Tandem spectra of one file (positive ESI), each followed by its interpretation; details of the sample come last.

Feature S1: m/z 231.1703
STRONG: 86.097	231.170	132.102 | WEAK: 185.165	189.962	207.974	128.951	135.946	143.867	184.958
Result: C11H23N2O3+; most likely C11H22N2O3 as [M+H]+. No structure assigned. Likely class: Carboxylic acids and derivatives. It comes off at 2.3 min.
Peak assignments: m/z 86.097 C5H12N+ | m/z 132.102 C6H14NO2+ (loss of C5H9NO) | m/z 185.165 C10H21N2O+ (loss of CH2O2) | m/z 231.170 C11H23N2O3+ (precursor)
Possible structures for C11H22N2O3 [M+H]+ (probability): Valylleucine, CC(C)CC(NC(=O)C(N)C(C)C)C(=O)O, p=25% | ValylIsoleucine, CCC(C)C(NC(=O)C(N)C(C)C)C(=O)O, p=11% | Leucylvaline, CC(C)CC(N)C(=O)NC(C(=O)O)C(C)C, p=4% | none of these, p=60%

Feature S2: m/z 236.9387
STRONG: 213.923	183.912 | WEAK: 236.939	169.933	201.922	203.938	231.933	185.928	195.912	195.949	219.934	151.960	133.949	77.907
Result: Likely inorganic or metal-containing ion. It comes off at 2.5 min.

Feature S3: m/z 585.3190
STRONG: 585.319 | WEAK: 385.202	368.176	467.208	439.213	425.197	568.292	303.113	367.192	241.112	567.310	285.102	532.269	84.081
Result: Mass differences fit NH3 to 568.292, H2O to 567.310. Small ions: 84.081 C5H10N+. No formula scored well. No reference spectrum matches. It comes off at 2.5 min.

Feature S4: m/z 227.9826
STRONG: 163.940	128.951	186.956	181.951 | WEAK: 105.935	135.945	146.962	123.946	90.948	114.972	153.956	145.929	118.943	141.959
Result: Likely inorganic or metal-containing ion. It comes off at 2.8 min.

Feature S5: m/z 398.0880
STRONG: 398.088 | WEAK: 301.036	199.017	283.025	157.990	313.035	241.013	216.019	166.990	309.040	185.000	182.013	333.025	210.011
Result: No formula scored well. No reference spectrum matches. It comes off at 2.8 min.

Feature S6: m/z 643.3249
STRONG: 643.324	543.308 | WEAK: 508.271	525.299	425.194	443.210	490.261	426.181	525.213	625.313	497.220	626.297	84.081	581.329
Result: Mass differences fit H2O to 625.313. Small ions: 84.081 C5H10N+. Formula candidates: C31H51N2O10S+ (score 0.36, explains 97%). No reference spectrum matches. It comes off at 2.8 min.

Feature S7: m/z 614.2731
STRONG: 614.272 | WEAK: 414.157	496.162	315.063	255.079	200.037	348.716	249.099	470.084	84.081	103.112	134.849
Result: Small ions: 103.112 C6H15O+, 84.081 C5H10N+. No formula scored well. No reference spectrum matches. It comes off at 2.9 min.

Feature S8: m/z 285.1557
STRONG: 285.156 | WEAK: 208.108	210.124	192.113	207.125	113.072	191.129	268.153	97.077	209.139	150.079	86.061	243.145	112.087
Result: Best ion formula, uncertain: C12H21N4O4+. It comes off at 3.0 min.
Peak assignments: m/z 86.061 C4H8NO+ | m/z 97.077 C5H9N2+ | m/z 112.087 C5H10N3+ | m/z 113.072 C5H9N2O+ | m/z 150.079 C8H10N2O+• | m/z 191.129 C10H15N4+ (loss of C2H6O4) | m/z 192.113 C10H14N3O+ (loss of C2H7NO3) | m/z 207.125 C10H15N4O+ (loss of C2H6O3) | m/z 208.108 C10H14N3O2+ (loss of C2H7NO2) | m/z 209.139 C10H17N4O+ (loss of C2H4O3) | m/z 210.124 C10H16N3O2+ (loss of C2H5NO2) | m/z 243.145 C10H19N4O3+ (loss of C2H2O) | m/z 268.153 C12H20N4O3+• | m/z 285.156 C12H21N4O4+ (precursor)

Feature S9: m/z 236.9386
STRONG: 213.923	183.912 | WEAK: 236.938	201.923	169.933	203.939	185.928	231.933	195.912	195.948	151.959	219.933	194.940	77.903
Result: Likely inorganic or metal-containing ion. It comes off at 3.2 min.

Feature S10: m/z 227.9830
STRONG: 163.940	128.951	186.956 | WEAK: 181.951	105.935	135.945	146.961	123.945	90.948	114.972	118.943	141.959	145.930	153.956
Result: Likely inorganic or metal-containing ion. It comes off at 3.2 min.

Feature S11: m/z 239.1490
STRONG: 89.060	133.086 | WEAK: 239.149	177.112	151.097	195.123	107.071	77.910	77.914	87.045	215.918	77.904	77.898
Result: [M+H]+ of C10H22O6, probably pentaethylene glycol, OCCOCCOCCOCCOCCO. It comes off at 3.3 min.
Peak assignments: m/z 89.060 C4H9O2+ (*CCOCCO) | m/z 133.086 C6H13O3+ (*CCOCCOCCO) | m/z 177.112 C8H17O4+ (*CCOCCOCCOCCO) | m/z 239.149 C10H23O6+ (precursor)
Possible structures for C10H22O6 [M+H]+ (probability): pentaethylene glycol, OCCOCCOCCOCCOCCO, p=90% | none of these, p=10%

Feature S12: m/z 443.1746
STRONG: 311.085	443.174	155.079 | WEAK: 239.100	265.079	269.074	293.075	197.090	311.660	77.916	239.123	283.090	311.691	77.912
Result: [M+Na]+ of C16H28N4O9, probably Schizokinen, CC(=O)N(O)CCCNC(=O)CC(O)(CC(=O)NCCCN(O)C(C)=O)C(=O)O. It comes off at 3.4 min.
Peak assignments: m/z 155.079 C5H12N2NaO2+ | m/z 197.090 C7H14N2NaO3+ | m/z 443.174 C16H28N4NaO9+ (precursor)
Possible structures for C16H28N4O9 [M+Na]+ (probability): Schizokinen, CC(=O)N(O)CCCNC(=O)CC(O)(CC(=O)NCCCN(O)C(C)=O)C(=O)O, p=72% | CC(CCN(O)C=O)NC(=O)CC(O)(CC(=O)NC(C)CCN(O)C=O)C(=O)O, p=6% | none of these, p=22%

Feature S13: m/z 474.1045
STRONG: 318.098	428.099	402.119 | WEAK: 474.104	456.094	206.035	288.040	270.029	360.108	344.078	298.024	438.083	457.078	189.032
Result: Likely metal adduct ion. It comes off at 3.5 min.

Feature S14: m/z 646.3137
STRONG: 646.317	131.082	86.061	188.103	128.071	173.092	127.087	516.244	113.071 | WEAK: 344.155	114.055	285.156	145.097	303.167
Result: Best ion formula, uncertain: C25H44N9O11+. It comes off at 3.9 min.
Peak assignments: m/z 86.061 C4H8NO+ | m/z 113.071 C5H9N2O+ | m/z 114.055 C5H8NO2+ | m/z 127.087 C6H11N2O+ | m/z 128.071 C6H10NO2+ | m/z 131.082 C5H11N2O2+ | m/z 145.097 C6H13N2O2+ | m/z 173.092 C7H13N2O3+ | m/z 188.103 C7H14N3O3+ | m/z 646.317 C25H44N9O11+ (precursor)

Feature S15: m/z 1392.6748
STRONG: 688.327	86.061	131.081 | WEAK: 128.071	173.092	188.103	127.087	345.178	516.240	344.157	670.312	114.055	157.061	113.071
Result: Small ions: 173.092 C7H13N2O3+, 157.061 C6H9N2O3+, 131.081 C5H11N2O2+, 128.071 C6H10NO2+, 127.087 C6H11N2O+, 114.055 C5H8NO2+, 113.071 C5H9N2O+, 86.061 C4H8NO+. No formula scored well. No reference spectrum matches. It comes off at 4.0 min.

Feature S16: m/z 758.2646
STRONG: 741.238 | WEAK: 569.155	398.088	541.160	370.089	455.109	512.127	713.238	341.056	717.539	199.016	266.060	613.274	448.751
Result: Mass differences fit NH3 to 741.238. No formula scored well. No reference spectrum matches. It comes off at 4.0 min.

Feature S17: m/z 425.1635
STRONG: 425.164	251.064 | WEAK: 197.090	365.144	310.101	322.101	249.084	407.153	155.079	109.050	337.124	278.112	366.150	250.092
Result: [M+Na]+ of C16H26N4O8, probably CC(=O)N(O)CCCNC(=O)CC1(O)CC(=O)N(CCCN(O)C(C)=O)C1=O. It comes off at 4.0 min.
Peak assignments: m/z 155.079 C5H12N2NaO2+ | m/z 197.090 C7H14N2NaO3+ | m/z 310.101 C11H17N3NaO6+ | m/z 322.101 C12H17N3NaO6+ | m/z 365.144 C14H22N4NaO6+ (loss of C2H4O2) | m/z 407.153 C16H24N4NaO7+ (loss of H2O) | m/z 425.164 C16H26N4NaO8+ (precursor)
Possible structures for C16H26N4O8 [M+Na]+ (probability): CC(=O)N(O)CCCNC(=O)CC1(O)CC(=O)N(CCCN(O)C(C)=O)C1=O, p=77% | none of these, p=23%

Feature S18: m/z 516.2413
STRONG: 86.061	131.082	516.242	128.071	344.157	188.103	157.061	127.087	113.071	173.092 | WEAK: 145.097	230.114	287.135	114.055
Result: Best ion formula, uncertain: C20H34N7O9+. It comes off at 4.0 min.
Peak assignments: m/z 86.061 C4H8NO+ | m/z 113.071 C5H9N2O+ | m/z 114.055 C5H8NO2+ | m/z 127.087 C6H11N2O+ | m/z 128.071 C6H10NO2+ | m/z 131.082 C5H11N2O2+ | m/z 145.097 C6H13N2O2+ | m/z 157.061 C6H9N2O3+ | m/z 173.092 C7H13N2O3+ | m/z 188.103 C7H14N3O3+ | m/z 230.114 C9H16N3O4+ | m/z 344.157 C13H22N5O6+ | m/z 516.242 C20H34N7O9+ (precursor)
Possible structures for C20H33N7O9 [M+H]+ (probability): CC(=O)N(O)CCCC1NC(=O)CNC(=O)CNC(=O)CNC(=O)C(CCCN(O)C(C)=O)NC1=O (in silico), p=11% | none of these, p=89%

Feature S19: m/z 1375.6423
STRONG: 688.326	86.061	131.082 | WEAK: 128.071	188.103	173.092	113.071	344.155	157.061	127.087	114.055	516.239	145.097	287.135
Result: The ion at 688.326 would be the monomer if this is a proton-bound dimer. Small ions: 173.092 C7H13N2O3+, 157.061 C6H9N2O3+, 145.097 C6H13N2O2+, 131.082 C5H11N2O2+, 128.071 C6H10NO2+, 127.087 C6H11N2O+, 114.055 C5H8NO2+, 113.071 C5H9N2O+, 86.061 C4H8NO+. No formula scored well. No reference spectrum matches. It comes off at 4.0 min.

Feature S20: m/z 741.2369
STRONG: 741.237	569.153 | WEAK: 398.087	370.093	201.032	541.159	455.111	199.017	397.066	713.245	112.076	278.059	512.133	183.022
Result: Mass differences fit CO to 713.245. Small ions: 112.076 C6H10NO+. No formula scored well. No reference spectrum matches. It comes off at 4.1 min.

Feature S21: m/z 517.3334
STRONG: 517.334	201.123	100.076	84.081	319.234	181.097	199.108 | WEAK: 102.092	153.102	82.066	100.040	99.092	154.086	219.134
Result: [M+H]+ of C23H44N6O7; a weak lead is abloxime / IC202C, NCCCCCN(O)C(=O)CCC(=O)NCCCCCN(O)C(=O)CCC(=O)NCCCCC=NO or something close to it. It comes off at 4.1 min.
Peak assignments: m/z 82.066 C5H8N+ | m/z 84.081 C5H10N+ | m/z 99.092 C5H11N2+ | m/z 100.040 C4H6NO2+ | m/z 100.076 C5H10NO+ | m/z 102.092 C5H12NO+ | m/z 153.102 C8H13N2O+ | m/z 154.086 C8H12NO2+ | m/z 181.097 C9H13N2O2+ | m/z 199.108 C9H15N2O3+ | m/z 201.123 C9H17N2O3+ | m/z 219.134 C9H19N2O4+ | m/z 319.234 C14H31N4O4+ | m/z 517.334 C23H45N6O7+ (precursor)
Possible structures for C23H44N6O7 [M+H]+ (probability): abloxime / IC202C, NCCCCCN(O)C(=O)CCC(=O)NCCCCCN(O)C(=O)CCC(=O)NCCCCC=NO, p=21% | none of these, p=79%

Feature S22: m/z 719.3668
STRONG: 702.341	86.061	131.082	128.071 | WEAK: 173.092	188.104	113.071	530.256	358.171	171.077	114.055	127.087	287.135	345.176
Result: Best ion formula, uncertain: C28H51N10O12+. Another ion of the same compound would help confirm this. It comes off at 4.1 min.
Peak assignments: m/z 86.061 C4H8NO+ | m/z 113.071 C5H9N2O+ | m/z 114.055 C5H8NO2+ | m/z 127.087 C6H11N2O+ | m/z 128.071 C6H10NO2+ | m/z 131.082 C5H11N2O2+ | m/z 171.077 C7H11N2O3+ | m/z 173.092 C7H13N2O3+ | m/z 188.104 C7H14N3O3+ | m/z 702.341 C28H48N9O12+ (loss of NH3)

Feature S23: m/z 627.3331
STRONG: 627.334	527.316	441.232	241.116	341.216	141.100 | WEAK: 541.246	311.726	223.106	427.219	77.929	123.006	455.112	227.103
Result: [M+Na]+ of C26H48N6O10; best candidate, uncertain: NCCCCN(O)C(=O)CCC(=O)NCCCCCN(O)C(=O)CCC(=O)NCCCCCN(O)C(=O)CCC(=O)O. It comes off at 4.2 min.
Peak assignments: m/z 123.006 C4H4NaO3+ | m/z 141.100 C5H14N2NaO+ | m/z 223.106 C9H16N2NaO3+ | m/z 241.116 C9H18N2NaO4+ | m/z 427.219 C19H31N4O7+ | m/z 527.316 C22H44N6NaO7+ | m/z 541.246 C22H38N4NaO10+ (loss of C4H10N2) | m/z 627.334 C26H48N6NaO10+ (precursor)
Possible structures for C26H48N6O10 [M+Na]+ (probability): NCCCCN(O)C(=O)CCC(=O)NCCCCCN(O)C(=O)CCC(=O)NCCCCCN(O)C(=O)CCC(=O)O, p=54% | none of these, p=46%

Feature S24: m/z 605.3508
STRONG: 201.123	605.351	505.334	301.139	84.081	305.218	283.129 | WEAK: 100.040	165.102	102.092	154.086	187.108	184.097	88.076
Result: [M+H]+ of C26H48N6O10; a weak lead is NCCCCN(O)C(=O)CCC(=O)NCCCCCN(O)C(=O)CCC(=O)NCCCCCN(O)C(=O)CCC(=O)O or something close to it. Likely class: Fatty Acyls. It comes off at 4.2 min.
Peak assignments: m/z 84.081 C5H10N+ | m/z 88.076 C4H10NO+ | m/z 100.040 C4H6NO2+ | m/z 102.092 C5H12NO+ | m/z 154.086 C8H12NO2+ | m/z 165.102 C9H13N2O+ | m/z 184.097 C9H14NO3+ | m/z 187.108 C8H15N2O3+ | m/z 201.123 C9H17N2O3+ | m/z 283.129 C13H19N2O5+ | m/z 301.139 C13H21N2O6+ | m/z 305.218 C13H29N4O4+ | m/z 505.334 C22H45N6O7+ | m/z 605.351 C26H49N6O10+ (precursor)
Possible structures for C26H48N6O10 [M+H]+ (probability): NCCCCN(O)C(=O)CCC(=O)NCCCCCN(O)C(=O)CCC(=O)NCCCCCN(O)C(=O)CCC(=O)O, p=28% | NCCCCCN(O)C(=O)CCC(=O)NCCCCCN(O)C(=O)CCC(=O)NCCCCN(O)C(=O)CCC(=O)O, p=24% | NCCCCCN(O)C(=O)CCC(=O)NCCCCN(O)C(=O)CCC(=O)NCCCCCN(O)C(=O)CCC(=O)O, p=6% | none of these, p=42%

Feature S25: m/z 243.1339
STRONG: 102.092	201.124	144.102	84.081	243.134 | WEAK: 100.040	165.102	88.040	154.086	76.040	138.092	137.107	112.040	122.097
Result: [M+H]+ of C11H18N2O4; best candidate, uncertain: CC(=O)N(O)CCCCCn1c(O)ccc1O. It comes off at 4.2 min.
Peak assignments: m/z 76.040 C2H6NO2+ | m/z 84.081 C5H10N+ | m/z 88.040 C3H6NO2+ | m/z 100.040 C4H6NO2+ | m/z 102.092 C5H12NO+ | m/z 137.107 C8H13N2+ | m/z 138.092 C8H12NO+ | m/z 144.102 C7H14NO2+ (loss of C4H5NO2) | m/z 154.086 C8H12NO2+ (loss of C3H7NO2) | m/z 165.102 C9H13N2O+ (loss of C2H6O3) | m/z 201.124 C9H17N2O3+ (loss of C2H2O) | m/z 243.134 C11H19N2O4+ (precursor)
Possible structures for C11H18N2O4 [M+H]+ (probability): CC(=O)N(O)CCCCCn1c(O)ccc1O, p=69% | none of these, p=31%

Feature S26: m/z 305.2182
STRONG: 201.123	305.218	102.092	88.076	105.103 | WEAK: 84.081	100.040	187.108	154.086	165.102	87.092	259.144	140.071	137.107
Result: C13H29N4O4+; most likely C13H28N4O4 as [M+H]+. No structure assigned. It comes off at 4.2 min.
Peak assignments: m/z 84.081 C5H10N+ | m/z 87.092 C4H11N2+ | m/z 88.076 C4H10NO+ | m/z 100.040 C4H6NO2+ | m/z 102.092 C5H12NO+ | m/z 105.103 C4H13N2O+ | m/z 137.107 C8H13N2+ | m/z 140.071 C7H10NO2+ | m/z 154.086 C8H12NO2+ | m/z 165.102 C9H13N2O+ | m/z 187.108 C8H15N2O3+ | m/z 201.123 C9H17N2O3+ | m/z 305.218 C13H29N4O4+ (precursor)
Possible structures for C13H28N4O4 [M+H]+ (probability): NCCCCN(O)C(=O)CCC(=O)NCCCCCNO (in silico), p=15% | NCCCCCN(O)C(=O)CCC(=O)NCCCCNO (in silico), p=5% | none of these, p=80%

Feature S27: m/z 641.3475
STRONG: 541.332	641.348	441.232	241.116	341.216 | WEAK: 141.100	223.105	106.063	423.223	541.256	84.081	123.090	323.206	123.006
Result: [M+Na]+ of C27H50N6O10; a weak lead is Desferrioxamine G1, NCCCCCN(O)C(=O)CCC(O)=NCCCCCN(O)C(=O)CCC(O)=NCCCCCN(O)C(=O)CCC(=O)O or something close to it. It comes off at 4.2 min.
Peak assignments: m/z 106.063 C5H9NNa+ | m/z 141.100 C5H14N2NaO+ | m/z 241.116 C9H18N2NaO4+ | m/z 641.348 C27H50N6NaO10+ (precursor)
Possible structures for C27H50N6O10 [M+Na]+ (probability): Desferrioxamine G1, NCCCCCN(O)C(=O)CCC(O)=NCCCCCN(O)C(=O)CCC(O)=NCCCCCN(O)C(=O)CCC(=O)O, p=39% | none of these, p=61%

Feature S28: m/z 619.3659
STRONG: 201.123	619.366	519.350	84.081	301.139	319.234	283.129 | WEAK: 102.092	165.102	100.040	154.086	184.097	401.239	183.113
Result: [M+H]+ of C27H50N6O10; best candidate, uncertain: Desferrioxamine G1, NCCCCCN(O)C(=O)CCC(O)=NCCCCCN(O)C(=O)CCC(O)=NCCCCCN(O)C(=O)CCC(=O)O. It comes off at 4.3 min.
Peak assignments: m/z 84.081 C5H10N+ | m/z 100.040 C4H6NO2+ | m/z 102.092 C5H12NO+ | m/z 154.086 C8H12NO2+ | m/z 165.102 C9H13N2O+ | m/z 183.113 C9H15N2O2+ | m/z 184.097 C9H14NO3+ | m/z 201.123 C9H17N2O3+ | m/z 283.129 C13H19N2O5+ | m/z 301.139 C13H21N2O6+ | m/z 319.234 C14H31N4O4+ | m/z 519.350 C23H47N6O7+ | m/z 619.366 C27H51N6O10+ (precursor)
Possible structures for C27H50N6O10 [M+H]+ (probability): Desferrioxamine G1, NCCCCCN(O)C(=O)CCC(O)=NCCCCCN(O)C(=O)CCC(O)=NCCCCCN(O)C(=O)CCC(=O)O, p=60% | none of these, p=40%

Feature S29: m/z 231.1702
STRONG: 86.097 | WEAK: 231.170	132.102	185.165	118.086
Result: [M+H]+ of C11H22N2O3; a weak lead is H-Ile-Val-OH, CCC(C)C(N)C(=O)NC(C(=O)O)C(C)C or something close to it. It comes off at 4.3 min.
Peak assignments: m/z 86.097 C5H12N+ | m/z 132.102 C6H14NO2+ (loss of C5H9NO) | m/z 185.165 C10H21N2O+ (loss of CH2O2) | m/z 231.170 C11H23N2O3+ (precursor)
Possible structures for C11H22N2O3 [M+H]+ (probability): H-Ile-Val-OH, CCC(C)C(N)C(=O)NC(C(=O)O)C(C)C, p=42% | Leucylvaline, CC(C)CC(N)C(=O)NC(C(=O)O)C(C)C, p=6% | none of these, p=52%

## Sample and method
Mass spectrometer: Q Exactive
Run details: run type: standard; dose: 1 uM iron; ph: 2; material: siderophore standard mixture
Data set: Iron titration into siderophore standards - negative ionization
